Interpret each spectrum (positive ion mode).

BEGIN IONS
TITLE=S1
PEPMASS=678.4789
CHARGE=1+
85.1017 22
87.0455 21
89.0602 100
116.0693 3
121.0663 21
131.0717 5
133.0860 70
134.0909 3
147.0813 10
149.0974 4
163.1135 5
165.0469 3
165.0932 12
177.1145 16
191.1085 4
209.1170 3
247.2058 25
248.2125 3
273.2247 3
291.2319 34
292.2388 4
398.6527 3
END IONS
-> [M+NH4]+ of C35H64O11; a weak lead is CCCCCCCCCc1ccc(OCCOCCOCCOCCOCCOCCOCCOCCOCCOCCO)cc1 or something close to it. Likely class: Phenol ethers. Elutes at 6.7 min.
Fragment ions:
  85.1017 C6H13+
  87.0455 C4H7O2+
  89.0602 C4H9O2+
  121.0663 C8H9O+
  131.0717 C6H11O3+
  133.0860 C6H13O3+
  147.0813 C10H11O+
  163.1135 C11H15O+
  191.1085 C12H15O2+
  247.2058 C17H27O+
  291.2319 C19H31O2+
Structure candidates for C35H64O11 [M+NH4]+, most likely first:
  CCCCCCCCCc1ccc(OCCOCCOCCOCCOCCOCCOCCOCCOCCOCCO)cc1 (0.18)
  CCCCCCC(C)(C)c1ccc(OCCOCCOCCOCCOCCOCCOCCOCCOCCOCCO)cc1 (0.14)
  CC(C)CC(C)CC(C)c1ccc(OCCOCCOCCOCCOCCOCCOCCOCCOCCOCCO)cc1 (0.06)
  none of these (0.62)

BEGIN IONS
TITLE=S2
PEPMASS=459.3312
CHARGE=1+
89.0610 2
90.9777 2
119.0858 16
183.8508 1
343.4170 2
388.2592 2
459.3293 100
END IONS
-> [M+Na]+ of C23H48O7; a weak lead is CCCCCCCCCCCOCCOCCOCCOCCOCCOCCO or something close to it. Likely class: Organooxygen compounds. Another ion of the same compound would help confirm this. Elutes at 6.6 min.
Fragment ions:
  89.0610 C4H9O2+
  119.0858 C9H11+
  459.3293 C23H48NaO7+ precursor

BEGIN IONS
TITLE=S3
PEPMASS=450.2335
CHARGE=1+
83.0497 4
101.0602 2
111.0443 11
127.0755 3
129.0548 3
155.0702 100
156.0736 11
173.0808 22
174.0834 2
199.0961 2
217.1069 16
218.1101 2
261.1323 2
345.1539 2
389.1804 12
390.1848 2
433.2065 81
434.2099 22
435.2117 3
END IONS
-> [M+NH4]+ of C20H32O10, probably 1,4,7,14,17,20-hexaoxacyclohexacosane-8,13,21,26-tetrone, O=C1CCCCC(=O)OCCOCCOC(=O)CCCCC(=O)OCCOCCO1. Likely class: Carboxylic acids and derivatives. Elutes at 6.5 min.
Fragment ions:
  83.0497 C5H7O+
  111.0443 C6H7O2+
  173.0808 C8H13O4+
  217.1069 C10H17O5+
  389.1804 C18H29O9+ (C2H7NO lost)
  433.2065 C20H33O10+ (NH3 lost)
Structure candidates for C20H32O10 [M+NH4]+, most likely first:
  1,4,7,14,17,20-hexaoxacyclohexacosane-8,13,21,26-tetrone, O=C1CCCCC(=O)OCCOCCOC(=O)CCCCC(=O)OCCOCCO1 (0.74)
  none of these (0.26)

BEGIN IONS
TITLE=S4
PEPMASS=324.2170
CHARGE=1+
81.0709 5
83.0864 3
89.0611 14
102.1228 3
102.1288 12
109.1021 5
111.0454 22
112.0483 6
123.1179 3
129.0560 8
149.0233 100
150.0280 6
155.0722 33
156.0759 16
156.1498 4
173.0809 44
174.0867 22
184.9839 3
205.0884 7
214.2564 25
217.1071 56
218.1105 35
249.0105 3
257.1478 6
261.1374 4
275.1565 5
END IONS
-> Ion formula probably C18H30NO4+. Elutes at 6.7 min.
Fragment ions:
  81.0709 C6H9+
  109.1021 C8H13+
  111.0454 C6H7O2+
  129.0560 C6H9O3+
  149.0233 C8H5O3+
  173.0809 C8H13O4+

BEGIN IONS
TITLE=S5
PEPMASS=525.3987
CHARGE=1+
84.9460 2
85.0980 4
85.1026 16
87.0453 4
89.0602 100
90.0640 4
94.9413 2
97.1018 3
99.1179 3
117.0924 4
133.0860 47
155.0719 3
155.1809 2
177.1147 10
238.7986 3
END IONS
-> [M+H]+ of C27H56O9; a weak lead is CCCCCCCCCCCOCCOCCOCCOCCOCCOCCOCCOCCO or something close to it. Likely class: Organooxygen compounds. Elutes at 6.5 min.
Fragment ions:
  85.1026 C6H13+
  87.0453 C4H7O2+
  89.0602 C4H9O2+
  133.0860 C6H13O3+
Structure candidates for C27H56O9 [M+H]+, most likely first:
  CCCCCCCCCCCOCCOCCOCCOCCOCCOCCOCCOCCO (0.54)
  none of these (0.46)

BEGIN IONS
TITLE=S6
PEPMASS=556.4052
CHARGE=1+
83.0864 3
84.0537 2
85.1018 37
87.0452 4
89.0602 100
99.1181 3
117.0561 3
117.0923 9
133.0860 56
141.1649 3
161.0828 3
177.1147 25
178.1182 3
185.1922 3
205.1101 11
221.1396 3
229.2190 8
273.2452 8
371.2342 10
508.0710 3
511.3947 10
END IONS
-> Ion formula probably C27H58NO10+. This scan alone may not settle the call. Elutes at 6.7 min.
Fragment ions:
  85.1018 C6H13+
  87.0452 C4H7O2+
  89.0602 C4H9O2+
  117.0923 C6H13O2+
  133.0860 C6H13O3+
  177.1147 C11H15NO+•
  205.1101 C12H15NO2+•
  273.2452 C16H33O3+

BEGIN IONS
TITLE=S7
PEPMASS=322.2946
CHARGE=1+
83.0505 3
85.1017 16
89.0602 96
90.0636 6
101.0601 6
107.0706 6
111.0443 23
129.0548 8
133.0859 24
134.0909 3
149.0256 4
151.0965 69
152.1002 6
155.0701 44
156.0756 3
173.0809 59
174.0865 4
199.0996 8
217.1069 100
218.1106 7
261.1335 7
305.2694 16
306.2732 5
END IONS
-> Composition C17H40NO4+; not identified further. Elutes at 6.6 min.

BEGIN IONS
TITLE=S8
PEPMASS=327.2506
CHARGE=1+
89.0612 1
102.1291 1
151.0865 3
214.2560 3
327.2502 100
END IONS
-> Ion formula probably C17H36NaO4+. Another ion of the same compound would help confirm this. Elutes at 6.5 min.

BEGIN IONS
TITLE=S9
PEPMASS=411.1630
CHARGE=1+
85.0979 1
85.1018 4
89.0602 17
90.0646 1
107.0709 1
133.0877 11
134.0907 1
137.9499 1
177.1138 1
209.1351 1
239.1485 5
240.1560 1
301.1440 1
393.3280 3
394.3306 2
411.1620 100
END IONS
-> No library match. Formula: undetermined. Low-mass fragments fit 133.0877 C6H13O3+, 89.0602 C4H9O2+, 85.1018 C6H13+. Often a marker: 133.0877 (polyethylene glycol unit), 89.0602 (polyethylene glycol unit); isomers are possible. Elutes at 6.6 min.

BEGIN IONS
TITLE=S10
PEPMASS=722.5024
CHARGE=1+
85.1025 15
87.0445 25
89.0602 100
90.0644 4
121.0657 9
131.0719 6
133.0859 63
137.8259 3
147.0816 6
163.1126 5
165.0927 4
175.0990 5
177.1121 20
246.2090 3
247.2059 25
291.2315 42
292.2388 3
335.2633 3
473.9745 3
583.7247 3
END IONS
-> [M+NH4]+ of C37H68O12; a weak lead is CCCCCCCCCc1ccc(OCCOCCOCCOCCOCCOCCOCCOCCOCCOCCOCCO)cc1 or something close to it. Likely class: Phenol ethers. Elutes at 6.6 min.
Fragment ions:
  85.1025 C6H13+
  87.0445 C4H7O2+
  89.0602 C4H9O2+
  121.0657 C8H9O+
  131.0719 C6H11O3+
  133.0859 C6H13O3+
  147.0816 C10H11O+
  163.1126 C11H15O+
  165.0927 C10H13O2+
  177.1121 C8H17O4+
  247.2059 C17H27O+
  291.2315 C19H31O2+
Structure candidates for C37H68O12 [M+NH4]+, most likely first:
  CCCCCCCCCc1ccc(OCCOCCOCCOCCOCCOCCOCCOCCOCCOCCOCCO)cc1 (0.37)
  CCCCCCC(C)(C)c1ccc(OCCOCCOCCOCCOCCOCCOCCOCCOCCOCCOCCO)cc1 (0.11)
  CCC(C)CCC(CC)c1ccc(OCCOCCOCCOCCOCCOCCOCCOCCOCCOCCOCCO)cc1 (0.06)
  none of these (0.46)

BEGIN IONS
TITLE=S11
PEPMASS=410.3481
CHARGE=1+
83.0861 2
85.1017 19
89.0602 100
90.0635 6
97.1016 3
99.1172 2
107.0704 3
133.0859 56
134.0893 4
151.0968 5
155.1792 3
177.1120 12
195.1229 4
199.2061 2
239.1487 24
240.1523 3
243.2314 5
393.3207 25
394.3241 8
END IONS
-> [M+NH4]+ of C21H44O6; a weak lead is 2-[2-[2-[2-(2-undecoxyethoxy)ethoxy]ethoxy]ethoxy]ethanol, CCCCCCCCCCCOCCOCCOCCOCCOCCO or something close to it. Likely class: Organooxygen compounds. Elutes at 6.5 min.
Fragment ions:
  85.1017 C6H13+
  151.0968 C6H15O4+
  195.1229 C8H19O5+
  239.1487 C10H23O6+
  393.3207 C21H45O6+ (NH3 lost)
Structure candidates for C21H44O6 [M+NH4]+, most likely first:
  2-[2-[2-[2-(2-undecoxyethoxy)ethoxy]ethoxy]ethoxy]ethanol, CCCCCCCCCCCOCCOCCOCCOCCOCCO (0.66)
  CC(C)CCCCCCCCOCCOCCOCCOCCOCCO (0.05)
  none of these (0.29)

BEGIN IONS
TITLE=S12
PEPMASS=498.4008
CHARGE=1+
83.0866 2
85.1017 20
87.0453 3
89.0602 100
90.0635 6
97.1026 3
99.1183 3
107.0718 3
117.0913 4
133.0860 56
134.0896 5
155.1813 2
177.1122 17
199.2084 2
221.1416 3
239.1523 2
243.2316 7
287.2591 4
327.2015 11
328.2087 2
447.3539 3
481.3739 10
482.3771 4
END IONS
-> [M+NH4]+ of C25H52O8; a weak lead is CCCCCCCCCCCOCCOCCOCCOCCOCCOCCOCCO or something close to it. Likely class: Organooxygen compounds. Elutes at 6.5 min.
Fragment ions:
  85.1017 C6H13+
  89.0602 C4H9O2+
  117.0913 C6H13O2+
  133.0860 C6H13O3+
  177.1122 C8H17O4+
  243.2316 C15H31O2+
  327.2015 C14H31O8+
  481.3739 C25H53O8+ (NH3 lost)
Structure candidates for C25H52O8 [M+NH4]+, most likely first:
  CCCCCCCCCCCOCCOCCOCCOCCOCCOCCOCCO (0.56)
  none of these (0.44)

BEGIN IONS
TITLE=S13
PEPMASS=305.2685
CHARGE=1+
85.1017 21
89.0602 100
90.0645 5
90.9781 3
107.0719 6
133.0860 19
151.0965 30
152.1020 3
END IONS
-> [M+H]+ of C17H36O4; a weak lead is 2-[2-(2-undecoxyethoxy)ethoxy]ethanol, CCCCCCCCCCCOCCOCCOCCO or something close to it. Likely class: Organooxygen compounds. Elutes at 6.6 min.
Fragment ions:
  85.1017 C6H13+
  107.0719 C4H11O3+
  151.0965 C6H15O4+
Structure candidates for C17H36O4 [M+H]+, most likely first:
  2-[2-(2-undecoxyethoxy)ethoxy]ethanol, CCCCCCCCCCCOCCOCCOCCO (0.63)
  2-[2-[2-(8-methyldecoxy)ethoxy]ethoxy]ethanol, CCC(C)CCCCCCCOCCOCCOCCO (0.04)
  2-[2-[2-(2-methyldecoxy)ethoxy]ethoxy]ethanol, CCCCCCCCC(C)COCCOCCOCCO (0.03)
  none of these (0.30)

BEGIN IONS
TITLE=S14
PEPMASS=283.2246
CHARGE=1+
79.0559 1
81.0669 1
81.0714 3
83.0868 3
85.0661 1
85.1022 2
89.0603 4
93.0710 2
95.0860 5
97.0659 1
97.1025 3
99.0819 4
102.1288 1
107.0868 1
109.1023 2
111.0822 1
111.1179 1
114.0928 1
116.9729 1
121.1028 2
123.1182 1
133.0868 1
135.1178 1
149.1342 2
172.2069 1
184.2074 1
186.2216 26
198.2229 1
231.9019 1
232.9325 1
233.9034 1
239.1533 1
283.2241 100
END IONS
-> Ion formula probably C15H32NaO3+. Another ion of the same compound would help confirm this. Elutes at 6.6 min.

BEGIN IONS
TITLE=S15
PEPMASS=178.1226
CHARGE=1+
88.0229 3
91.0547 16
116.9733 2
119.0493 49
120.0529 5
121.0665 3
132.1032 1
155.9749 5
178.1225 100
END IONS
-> Composition C11H16NO+; not identified further. This scan alone may not settle the call. Elutes at 6.6 min.
Fragment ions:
  91.0547 C7H7+ (C4H9NO lost)
  119.0493 C8H7O+ (C3H9N lost)
  121.0665 C8H9O+ (C3H7N lost)
  178.1225 C11H16NO+ precursor

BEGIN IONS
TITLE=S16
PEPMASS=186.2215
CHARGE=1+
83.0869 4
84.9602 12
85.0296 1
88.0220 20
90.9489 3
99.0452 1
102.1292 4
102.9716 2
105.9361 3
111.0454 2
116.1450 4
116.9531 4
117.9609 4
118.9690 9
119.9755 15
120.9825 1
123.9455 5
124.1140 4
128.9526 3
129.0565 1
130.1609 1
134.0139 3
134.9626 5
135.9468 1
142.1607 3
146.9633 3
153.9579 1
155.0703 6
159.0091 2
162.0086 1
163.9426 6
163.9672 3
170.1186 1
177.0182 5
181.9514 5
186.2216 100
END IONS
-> Composition C12H28N+; not identified further. Possibly formed in the source. Elutes at 6.5 min.

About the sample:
Mass spectrometer: Q Exactive
Preparation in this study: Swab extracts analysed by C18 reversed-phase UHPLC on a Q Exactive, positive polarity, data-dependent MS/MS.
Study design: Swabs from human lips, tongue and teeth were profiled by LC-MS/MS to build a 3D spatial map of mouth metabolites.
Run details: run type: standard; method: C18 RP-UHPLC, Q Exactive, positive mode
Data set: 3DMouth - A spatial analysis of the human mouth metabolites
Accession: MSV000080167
